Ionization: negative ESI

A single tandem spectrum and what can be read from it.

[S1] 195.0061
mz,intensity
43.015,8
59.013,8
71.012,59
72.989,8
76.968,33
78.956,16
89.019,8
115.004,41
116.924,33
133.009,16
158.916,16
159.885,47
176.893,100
Low-mass fragments fit 71.012 C3H3O2-, 59.013 C2H3O2-. No confident formula. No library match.
